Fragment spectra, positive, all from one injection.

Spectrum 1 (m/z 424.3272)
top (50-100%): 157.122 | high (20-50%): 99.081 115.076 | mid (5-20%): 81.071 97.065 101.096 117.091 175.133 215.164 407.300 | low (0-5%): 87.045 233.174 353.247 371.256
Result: [M+NH4]+ of C21H42O7; best candidate, uncertain: C=CCOCC(C)OCC(C)OCC(C)OCC(C)OCC(C)OCC(C)O. Likely class: Organooxygen compounds. Confidence 0.63. RT 6.1 min.
Peak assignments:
  81.071 C6H9+
  97.065 C6H9O+
  99.081 C6H11O+
  101.096 C6H13O+
  115.076 C6H11O2+
  117.091 C6H13O2+
  157.122 C9H17O2+
  175.133 C9H19O3+
  215.164 C12H23O3+
  407.300 C21H43O7+ loss of NH3
Ranked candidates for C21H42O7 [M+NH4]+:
  63% C=CCOCC(C)OCC(C)OCC(C)OCC(C)OCC(C)OCC(C)O
  37% none of these

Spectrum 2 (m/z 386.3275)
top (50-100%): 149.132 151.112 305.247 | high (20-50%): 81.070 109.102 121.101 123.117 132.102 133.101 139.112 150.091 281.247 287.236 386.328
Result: Tentative composition C22H44NO4+. Confidence 0.56. RT 6.2 min.
Peak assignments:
  81.070 C6H9+
  109.102 C8H13+
  121.101 C9H13+
  123.117 C9H15+
  133.101 C10H13+
  139.112 C9H15O+
  149.132 C11H17+
  150.091 C9H12NO+
  151.112 C10H15O+
  281.247 C18H33O2+
  287.236 C20H31O+ loss of C2H13NO3
  305.247 C20H33O2+ loss of C2H11NO2
  386.328 precursor

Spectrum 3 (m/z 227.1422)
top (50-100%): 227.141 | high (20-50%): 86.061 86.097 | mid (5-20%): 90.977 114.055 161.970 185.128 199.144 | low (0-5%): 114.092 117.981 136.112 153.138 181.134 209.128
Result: No annotation. RT 6.2 min.

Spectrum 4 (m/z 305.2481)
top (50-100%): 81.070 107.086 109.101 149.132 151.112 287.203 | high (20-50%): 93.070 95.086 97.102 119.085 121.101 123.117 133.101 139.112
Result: The ion is C20H33O2+. Confidence 0.99. RT 6.2 min.
Peak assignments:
  81.070 C6H9+
  93.070 C7H9+
  95.086 C7H11+
  97.102 C7H13+
  107.086 C8H11+
  109.101 C8H13+
  119.085 C9H11+
  121.101 C9H13+
  123.117 C9H15+
  133.101 C10H13+
  139.112 C9H15O+
  149.132 C11H17+
  151.112 C10H15O+

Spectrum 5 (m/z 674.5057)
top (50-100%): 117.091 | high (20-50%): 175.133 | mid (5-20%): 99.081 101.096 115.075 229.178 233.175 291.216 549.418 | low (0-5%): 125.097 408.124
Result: Likely PPG (11), CC(O)COC(C)COC(C)COC(C)COC(C)COC(C)COC(C)COC(C)COC(C)COC(C)COC(C)CO (C33H68O12, [M+NH4]+). Likely class: Organooxygen compounds. Confidence 0.70. RT 6.3 min.
Peak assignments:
  99.081 C6H11O+
  101.096 C6H13O+
  115.075 C6H11O2+
  117.091 C6H13O2+
  125.097 C8H13O+
  175.133 C9H19O3+
  233.175 C12H25O4+
  291.216 C15H31O5+
Ranked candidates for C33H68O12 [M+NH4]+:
  70% PPG (11), CC(O)COC(C)COC(C)COC(C)COC(C)COC(C)COC(C)COC(C)COC(C)COC(C)COC(C)CO
  30% none of these

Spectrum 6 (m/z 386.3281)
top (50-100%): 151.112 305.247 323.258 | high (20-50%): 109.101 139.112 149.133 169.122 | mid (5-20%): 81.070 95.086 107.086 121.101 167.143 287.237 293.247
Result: Tentative composition C22H44NO4+. Confidence 0.56. RT 6.3 min.
Peak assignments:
  81.070 C6H9+
  95.086 C7H11+
  107.086 C8H11+
  109.101 C8H13+
  121.101 C9H13+
  139.112 C9H15O+
  149.133 C11H17+
  151.112 C10H15O+
  167.143 C11H19O+
  169.122 C10H17O2+
  287.237 C20H31O+ loss of C2H13NO3
  293.247 C19H33O2+ loss of C3H11NO2
  305.247 C20H33O2+ loss of C2H11NO2
  323.258 C20H35O3+ loss of C2H9NO

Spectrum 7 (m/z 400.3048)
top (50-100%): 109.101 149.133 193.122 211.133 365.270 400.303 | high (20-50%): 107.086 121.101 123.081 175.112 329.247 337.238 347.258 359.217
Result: Formula candidates: C22H42NO5+, score 0.74. Assuming C22H42NO5+: fragments: 365.270 C22H37O4+, 347.258 C22H35O3+, 337.238 C20H33O4+, 329.247 C22H33O2+, 211.133 C12H19O3+, 193.122 C12H17O2+, 175.112 C12H15O+, 149.133 C11H17+, 123.081 C8H11O+, 121.101 C9H13+, 109.101 C8H13+, 107.086 C8H11+. RT 6.4 min.

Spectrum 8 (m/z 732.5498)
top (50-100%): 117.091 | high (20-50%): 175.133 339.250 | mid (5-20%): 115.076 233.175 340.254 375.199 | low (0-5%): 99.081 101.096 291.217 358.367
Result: Likely PPG (12), CC(O)COC(C)COC(C)COC(C)COC(C)COC(C)COC(C)COC(C)COC(C)COC(C)COC(C)COC(C)CO (C36H74O13, [M+NH4]+). Likely class: Organooxygen compounds. Confidence 0.86. RT 6.4 min.
Peak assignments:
  99.081 C6H11O+
  101.096 C6H13O+
  115.076 C6H11O2+
  117.091 C6H13O2+
  175.133 C9H19O3+
  233.175 C12H25O4+
Ranked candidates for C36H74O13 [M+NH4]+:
  86% PPG (12), CC(O)COC(C)COC(C)COC(C)COC(C)COC(C)COC(C)COC(C)COC(C)COC(C)COC(C)COC(C)CO
  14% none of these

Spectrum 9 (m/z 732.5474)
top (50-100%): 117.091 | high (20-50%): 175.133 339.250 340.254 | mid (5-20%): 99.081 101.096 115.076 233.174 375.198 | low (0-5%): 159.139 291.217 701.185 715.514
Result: Likely PPG (12), CC(O)COC(C)COC(C)COC(C)COC(C)COC(C)COC(C)COC(C)COC(C)COC(C)COC(C)COC(C)CO (C36H74O13, [M+NH4]+). Confidence 0.86. RT 6.4 min.
Peak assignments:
  99.081 C6H11O+
  101.096 C6H13O+
  115.076 C6H11O2+
  117.091 C6H13O2+
  175.133 C9H19O3+
  233.174 C12H25O4+
  291.217 C15H31O5+
Ranked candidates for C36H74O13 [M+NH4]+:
  86% PPG (12), CC(O)COC(C)COC(C)COC(C)COC(C)COC(C)COC(C)COC(C)COC(C)COC(C)COC(C)COC(C)CO
  14% none of these

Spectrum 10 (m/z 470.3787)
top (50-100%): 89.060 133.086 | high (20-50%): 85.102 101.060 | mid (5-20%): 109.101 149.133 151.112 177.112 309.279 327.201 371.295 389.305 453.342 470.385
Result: Small ions: 149.133 C11H17+, 133.086 C6H13O3+, 109.101 C8H13+, 101.060 C5H9O2+, 89.060 C4H9O2+, 85.102 C6H13+. Possible markers: 133.086 (polyethylene glycol unit), 89.060 (polyethylene glycol unit). RT 6.5 min.

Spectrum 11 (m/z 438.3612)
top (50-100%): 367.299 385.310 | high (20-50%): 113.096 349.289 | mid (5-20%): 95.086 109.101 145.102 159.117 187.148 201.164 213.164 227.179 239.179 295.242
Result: [M+NH4]+ of C26H44O4; a weak lead is CCC(=O)CCC(C)C1CCC2C3C(O)CC4CC(O)CCC4(C)C3CC(O)C12C or something close to it. Likely class: Steroids and steroid derivatives. Confidence 0.51. RT 6.6 min.
Peak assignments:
  95.086 C7H11+
  109.101 C8H13+
  113.096 C7H13O+
  145.102 C11H13+
  159.117 C12H15+
  187.148 C14H19+
  201.164 C15H21+
  213.164 C16H21+
  227.179 C17H23+
  239.179 C18H23+
  349.289 C26H37+ loss of H11NO4
  367.299 C26H39O+ loss of H9NO3
  385.310 C26H41O2+ loss of 2 H2O + NH3
Ranked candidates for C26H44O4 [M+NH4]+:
  40% CCC(=O)CCC(C)C1CCC2C3C(O)CC4CC(O)CCC4(C)C3CC(O)C12C
  7% CC(C=O)CC(C)C1CCC2C3C(O)C(C)C4CC(O)CCC4(C)C3CC(O)C12C
  4% CC(=O)CCC(C)C1CCC2C3C(O)CC4(C)CC(O)CCC4(C)C3CC(O)C12C
  4% CCC(=O)CCC(C)C1CCC2C3CC(O)C4CC(O)CCC4(C)C3CC(O)C12C
  45% none of these

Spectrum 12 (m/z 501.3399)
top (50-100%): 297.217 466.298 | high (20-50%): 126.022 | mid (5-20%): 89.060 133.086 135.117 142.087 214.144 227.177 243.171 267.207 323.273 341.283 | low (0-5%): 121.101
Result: Small ions: 142.087 C7H12NO2+, 135.117 C10H15+, 89.060 C4H9O2+. RT 6.6 min.

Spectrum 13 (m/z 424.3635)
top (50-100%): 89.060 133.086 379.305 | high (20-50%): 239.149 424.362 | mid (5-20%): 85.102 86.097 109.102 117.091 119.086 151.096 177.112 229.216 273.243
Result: [M+NH4]+ of C22H46O6; a weak lead is Laureth-5, CCCCCCCCCCCCOCCOCCOCCOCCOCCO or something close to it. Likely class: Organooxygen compounds. Confidence 0.68. RT 6.7 min.
Peak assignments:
  85.102 C6H13+
  109.102 C8H13+
  117.091 C6H13O2+
  119.086 C9H11+
  151.096 C6H15O4+
  229.216 C14H29O2+
  239.149 C10H23O6+
  379.305 C20H43O6+ loss of C2H7N
  424.362 precursor
Ranked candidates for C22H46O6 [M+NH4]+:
  68% Laureth-5, CCCCCCCCCCCCOCCOCCOCCOCCOCCO
  3% CCCCCCCC(C)CCCOCCOCCOCCOCCOCCO
  3% CCCCCCCCC(C)CCOCCOCCOCCOCCOCCO
  26% none of these

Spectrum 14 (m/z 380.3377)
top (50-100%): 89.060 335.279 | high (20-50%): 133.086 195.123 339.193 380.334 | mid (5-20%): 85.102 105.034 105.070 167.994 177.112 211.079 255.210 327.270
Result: [M+NH4]+ of C20H42O5; a weak lead is 3,6,9,12-Tetraoxatetracosan-1-ol, CCCCCCCCCCCCOCCOCCOCCOCCO or something close to it. Likely class: Organooxygen compounds. A better scan would help confirm this. Confidence 0.61. RT 6.7 min.
Peak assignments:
  85.102 C6H13+
  105.070 C8H9+
  195.123 C8H19O5+
  335.279 C18H39O5+ loss of C2H7N
  380.334 precursor
Ranked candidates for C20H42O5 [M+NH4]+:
  61% 3,6,9,12-Tetraoxatetracosan-1-ol, CCCCCCCCCCCCOCCOCCOCCOCCO
  7% 2-[2-[2-(2-dodecan-2-yloxyethoxy)ethoxy]ethoxy]ethanol, CCCCCCCCCCC(C)OCCOCCOCCOCCO
  5% 2-[2-[2-(2-dodecan-3-yloxyethoxy)ethoxy]ethoxy]ethanol, CCCCCCCCCC(CC)OCCOCCOCCOCCO
  27% none of these

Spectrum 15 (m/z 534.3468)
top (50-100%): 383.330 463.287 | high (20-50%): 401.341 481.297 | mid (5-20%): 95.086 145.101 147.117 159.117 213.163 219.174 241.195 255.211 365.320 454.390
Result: C27H52NO7S+; most likely C27H48O7S as [M+NH4]+. No structure assigned. RT 6.7 min.

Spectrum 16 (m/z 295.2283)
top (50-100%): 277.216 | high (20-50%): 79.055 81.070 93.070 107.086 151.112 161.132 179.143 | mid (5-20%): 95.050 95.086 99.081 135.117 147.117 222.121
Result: C18H31O3+; most likely C18H30O3 as [M+H]+. No structure assigned. Likely class: Fatty Acyls. Confidence 0.97. RT 6.7 min.
Peak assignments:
  79.055 C6H7+
  81.070 C6H9+
  93.070 C7H9+
  95.050 C6H7O+
  95.086 C7H11+
  99.081 C6H11O+
  107.086 C8H11+
  135.117 C10H15+
  147.117 C11H15+
  151.112 C10H15O+
  161.132 C12H17+
  179.143 C12H19O+
  277.216 C18H29O2+ loss of H2O

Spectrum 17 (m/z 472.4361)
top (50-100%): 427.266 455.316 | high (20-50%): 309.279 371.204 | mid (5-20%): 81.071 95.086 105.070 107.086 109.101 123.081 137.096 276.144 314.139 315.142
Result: Small ions: 123.081 C8H11O+, 109.101 C8H13+, 107.086 C8H11+, 105.070 C8H9+, 95.086 C7H11+, 81.071 C6H9+. RT 6.7 min.

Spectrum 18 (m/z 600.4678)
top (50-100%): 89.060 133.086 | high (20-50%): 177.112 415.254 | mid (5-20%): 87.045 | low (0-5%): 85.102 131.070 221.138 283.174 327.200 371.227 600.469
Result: Likely Polidocanol, CCCCCCCCCCCCOCCOCCOCCOCCOCCOCCOCCOCCOCCO or a close isomer (C30H62O10, [M+NH4]+). Likely class: Organooxygen compounds. Confidence 0.86. RT 6.8 min.
Peak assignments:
  87.045 C4H7O2+
  89.060 C4H9O2+
  133.086 C6H13O3+
  177.112 C8H17O4+
  221.138 C10H21O5+
  415.254 C18H39O10+
  600.469 precursor
Ranked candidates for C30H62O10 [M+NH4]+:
  86% Polidocanol, CCCCCCCCCCCCOCCOCCOCCOCCOCCOCCOCCOCCOCCO
  14% none of these

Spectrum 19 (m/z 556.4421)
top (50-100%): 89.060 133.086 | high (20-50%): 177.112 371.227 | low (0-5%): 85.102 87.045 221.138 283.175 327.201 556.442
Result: Likely Octaethylene glycol monododecyl ether, CCCCCCCCCCCCOCCOCCOCCOCCOCCOCCOCCOCCO or a close isomer (C28H58O9, [M+NH4]+). Confidence 0.75. RT 6.8 min.
Peak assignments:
  87.045 C4H7O2+
  89.060 C4H9O2+
  133.086 C6H13O3+
  177.112 C8H17O4+
  371.227 C16H35O9+
  556.442 precursor
Ranked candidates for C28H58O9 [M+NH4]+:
  75% Octaethylene glycol monododecyl ether, CCCCCCCCCCCCOCCOCCOCCOCCOCCOCCOCCOCCO
  25% none of these

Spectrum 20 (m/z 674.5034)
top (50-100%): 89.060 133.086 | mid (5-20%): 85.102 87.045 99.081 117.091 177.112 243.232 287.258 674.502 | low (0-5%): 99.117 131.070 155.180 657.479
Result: [M+NH4]+ of C33H68O12; a weak lead is CCCCCCCCCCCOCCOCCOCCOCCOCCOCCOCCOCCOCCOCCOCCO or something close to it. Likely class: Organooxygen compounds. Confidence 0.62. RT 6.8 min.
Peak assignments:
  85.102 C6H13+
  87.045 C4H7O2+
  89.060 C4H9O2+
  99.081 C6H11O+
  117.091 C6H13O2+
  131.070 C6H11O3+
  133.086 C6H13O3+
  177.112 C8H17O4+
  243.232 C15H31O2+
  287.258 C17H35O3+
  657.479 C33H69O12+ loss of NH3
  674.502 precursor
Ranked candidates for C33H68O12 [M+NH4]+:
  62% CCCCCCCCCCCOCCOCCOCCOCCOCCOCCOCCOCCOCCOCCOCCO
  38% none of these

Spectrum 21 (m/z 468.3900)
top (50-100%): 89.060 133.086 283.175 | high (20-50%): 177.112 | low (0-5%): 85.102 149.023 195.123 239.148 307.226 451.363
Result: C24H54NO7+; most likely C24H50O7 as [M+NH4]+. No structure assigned. Likely class: Organooxygen compounds. Confidence 0.84. RT 6.8 min.
Peak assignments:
  195.123 C8H19O5+
  239.148 C10H23O6+
  283.175 C12H27O7+
Ranked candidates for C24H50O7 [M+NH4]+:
  38% Hexaethylene glycol monododecyl ether, CCCCCCCCCCCCOCCOCCOCCOCCOCCOCCO
  5% CCCCCCCCCCC(C)OCCOCCOCCOCCOCCOCCO (in silico)
  57% none of these

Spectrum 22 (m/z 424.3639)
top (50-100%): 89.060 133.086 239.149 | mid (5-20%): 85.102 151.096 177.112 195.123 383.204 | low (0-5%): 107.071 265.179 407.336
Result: Likely Laureth-5, CCCCCCCCCCCCOCCOCCOCCOCCOCCO or a close isomer (C22H46O6, [M+NH4]+). Likely class: Organooxygen compounds. Confidence 0.77. RT 6.8 min.
Peak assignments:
  85.102 C6H13+
  151.096 C6H15O4+
  195.123 C8H19O5+
  239.149 C10H23O6+
Ranked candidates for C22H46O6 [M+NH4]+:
  48% Laureth-5, CCCCCCCCCCCCOCCOCCOCCOCCOCCO
  17% CCCCCCCCCCC(C)OCCOCCOCCOCCOCCO
  9% CCCCCCCCCC(CC)OCCOCCOCCOCCOCCO
  4% CCCCCCCC(CCCC)OCCOCCOCCOCCOCCO
  22% none of these

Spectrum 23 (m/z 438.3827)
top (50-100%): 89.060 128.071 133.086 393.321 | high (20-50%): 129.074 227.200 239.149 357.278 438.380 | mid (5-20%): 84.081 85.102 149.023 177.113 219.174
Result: Small ions: 133.086 C6H13O3+, 128.071 C6H10NO2+, 89.060 C4H9O2+, 85.102 C6H13+, 84.081 C5H10N+. Possible markers: 133.086 (polyethylene glycol unit), 89.060 (polyethylene glycol unit). RT 6.8 min.

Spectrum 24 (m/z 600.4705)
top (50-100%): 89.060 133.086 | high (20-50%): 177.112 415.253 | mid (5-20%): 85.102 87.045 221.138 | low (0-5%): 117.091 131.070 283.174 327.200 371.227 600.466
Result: Likely Polidocanol, CCCCCCCCCCCCOCCOCCOCCOCCOCCOCCOCCOCCOCCO or a close isomer (C30H62O10, [M+NH4]+). Likely class: Organooxygen compounds. Confidence 0.86. RT 6.8 min.
Peak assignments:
  85.102 C6H13+
  87.045 C4H7O2+
  89.060 C4H9O2+
  133.086 C6H13O3+
  177.112 C8H17O4+
  221.138 C10H21O5+
  415.253 C18H39O10+
  600.466 precursor
Ranked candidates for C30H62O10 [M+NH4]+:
  86% Polidocanol, CCCCCCCCCCCCOCCOCCOCCOCCOCCOCCOCCOCCOCCO
  14% none of these

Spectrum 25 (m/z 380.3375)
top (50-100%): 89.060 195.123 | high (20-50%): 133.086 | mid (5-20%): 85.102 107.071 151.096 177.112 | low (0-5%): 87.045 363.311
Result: [M+NH4]+ of C20H42O5; a weak lead is 3,6,9,12-Tetraoxatetracosan-1-ol, CCCCCCCCCCCCOCCOCCOCCOCCO or something close to it. Likely class: Organooxygen compounds. Confidence 0.69. RT 6.8 min.
Peak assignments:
  85.102 C6H13+
  107.071 C4H11O3+
  151.096 C6H15O4+
  195.123 C8H19O5+
  363.311 C20H43O5+ loss of NH3
Ranked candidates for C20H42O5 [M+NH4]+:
  69% 3,6,9,12-Tetraoxatetracosan-1-ol, CCCCCCCCCCCCOCCOCCOCCOCCO
  9% 2-[2-[2-(2-dodecan-2-yloxyethoxy)ethoxy]ethoxy]ethanol, CCCCCCCCCCC(C)OCCOCCOCCOCCO
  6% 2-[2-[2-(2-dodecan-3-yloxyethoxy)ethoxy]ethoxy]ethanol, CCCCCCCCCC(CC)OCCOCCOCCOCCO
  16% none of these

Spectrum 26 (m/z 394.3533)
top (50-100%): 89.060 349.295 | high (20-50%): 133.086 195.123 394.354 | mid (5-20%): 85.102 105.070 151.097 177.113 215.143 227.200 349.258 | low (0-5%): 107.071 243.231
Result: [M+NH4]+ of C21H44O5; a weak lead is 2-[2-[2-(2-tridecoxyethoxy)ethoxy]ethoxy]ethanol, CCCCCCCCCCCCCOCCOCCOCCOCCO or something close to it. Likely class: Organooxygen compounds. Confidence 0.51. RT 6.9 min.
Peak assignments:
  85.102 C6H13+
  105.070 C8H9+
  107.071 C4H11O3+
  151.097 C6H15O4+
  195.123 C8H19O5+
  349.295 C19H41O5+ loss of C2H7N
  394.354 precursor
Ranked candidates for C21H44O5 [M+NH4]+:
  41% 2-[2-[2-(2-tridecoxyethoxy)ethoxy]ethoxy]ethanol, CCCCCCCCCCCCCOCCOCCOCCOCCO
  59% none of these

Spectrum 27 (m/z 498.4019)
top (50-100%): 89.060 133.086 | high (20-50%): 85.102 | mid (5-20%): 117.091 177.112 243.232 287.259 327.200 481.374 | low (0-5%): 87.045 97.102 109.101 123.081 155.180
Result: [M+NH4]+ of C25H52O8; a weak lead is CCCCCCCCCCCOCCOCCOCCOCCOCCOCCOCCO or something close to it. Likely class: Organooxygen compounds. Confidence 0.54. RT 6.9 min.
Peak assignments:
  85.102 C6H13+
  87.045 C4H7O2+
  89.060 C4H9O2+
  97.102 C7H13+
  117.091 C6H13O2+
  133.086 C6H13O3+
  155.180 C11H23+
  177.112 C8H17O4+
  243.232 C15H31O2+
  327.200 C14H31O8+
  481.374 C25H53O8+ loss of NH3
Ranked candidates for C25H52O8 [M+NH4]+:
  54% CCCCCCCCCCCOCCOCCOCCOCCOCCOCCOCCO
  46% none of these

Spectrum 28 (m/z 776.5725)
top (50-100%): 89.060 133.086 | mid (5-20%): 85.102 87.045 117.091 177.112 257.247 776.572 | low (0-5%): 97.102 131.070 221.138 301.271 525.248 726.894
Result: Tentative composition C38H82NO14+. Likely class: Organooxygen compounds. Confidence 0.50. RT 6.9 min.
Peak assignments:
  85.102 C6H13+
  87.045 C4H7O2+
  89.060 C4H9O2+
  117.091 C6H13O2+
  133.086 C6H13O3+
  177.112 C8H17O4+
  257.247 C16H33O2+
  776.572 precursor
Ranked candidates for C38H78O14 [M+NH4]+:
  42% CCCCCCCCCCCCOCCOCCOCCOCCOCCOCCOCCOCCOCCOCCOCCOCCOCCO
  58% none of these

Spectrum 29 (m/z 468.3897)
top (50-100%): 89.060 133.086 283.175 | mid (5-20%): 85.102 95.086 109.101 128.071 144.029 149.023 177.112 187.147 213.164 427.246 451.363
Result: C24H54NO7+; most likely C24H50O7 as [M+NH4]+. No structure assigned. Confidence 0.80. RT 6.9 min.
Peak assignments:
  85.102 C6H13+
  95.086 C7H11+
  109.101 C8H13+
  187.147 C14H19+
  213.164 C16H21+
  283.175 C12H27O7+
  451.363 C24H51O7+ loss of NH3
Ranked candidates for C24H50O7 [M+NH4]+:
  38% Hexaethylene glycol monododecyl ether, CCCCCCCCCCCCOCCOCCOCCOCCOCCOCCO
  5% CCCCCCCCCCC(C)OCCOCCOCCOCCOCCOCCO (in silico)
  57% none of these

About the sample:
Organisms in the study include: Streptomyces, Micromonospora, Actinomadura, Verrucosispora
Mass spectrometer: Q Exactive
Preparation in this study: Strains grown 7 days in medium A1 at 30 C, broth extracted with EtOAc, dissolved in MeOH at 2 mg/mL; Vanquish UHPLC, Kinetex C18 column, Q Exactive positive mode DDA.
Method: Q Exactive, C18, positive mode
Extract: ethyl acetate
Material: bacterial culture crude extract
Strain: PTE-029
Medium: medium A1
Time: 7 days
Project: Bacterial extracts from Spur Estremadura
Keywords: Spur Estremadura, Bacteria, Marine bacteria
Accession: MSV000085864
